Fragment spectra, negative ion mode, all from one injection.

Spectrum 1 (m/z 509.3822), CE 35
179.8804   92
198.8203   87
221.0817   108 C12H13O4-
227.2010   146 C14H27O2-
267.1743   94 C19H23O-
281.2471   197 C18H33O2-
299.0923   97
388.9661   106
421.3672   999 C27H49O3- (loss of C3H4O3)
463.3829   608
Ion formula C30H53O6-; adduct and structure open. A better scan would help confirm this. tR 3.4 min.

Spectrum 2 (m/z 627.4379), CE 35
85.9302   136
86.0325   144
101.0790   137
110.9755   166
170.0576   152
171.1018   999 C9H15O3-
211.1325   304 C12H19O3-
295.2271   259 C18H31O3-
306.1672   139
311.2214   336 C18H31O4-
316.8573   170
329.2319   265 C18H33O5-
345.2268   348 C18H33O6-
351.6909   161
434.2628   180
527.4304   321 C31H59O6-
591.4625   252 C36H63O6- (loss of HCl)
Ion C36H64ClO6-, likely [M+Cl]- of C36H64O6; structure open. This ion alone may not settle the call. tR 3.4 min.

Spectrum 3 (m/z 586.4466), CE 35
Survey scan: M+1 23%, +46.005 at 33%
281.2473   43 C18H33O2-
286.1797   143 C18H24NO2-
304.1903   999 C18H26NO3-
Ion C36H60NO5-, likely [M-H]- of C36H61NO5; structure open. tR 3.4 min.

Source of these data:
Organism: Homo sapiens
MS platform: Obitrap ID-X Tribrid
Method: HILIC, negative ESI, metabolomics
Clinical group: deceased body donor
Decomposition stage: Skeletonised
Time: 872 days post-mortem
Material: tibial bone
Study: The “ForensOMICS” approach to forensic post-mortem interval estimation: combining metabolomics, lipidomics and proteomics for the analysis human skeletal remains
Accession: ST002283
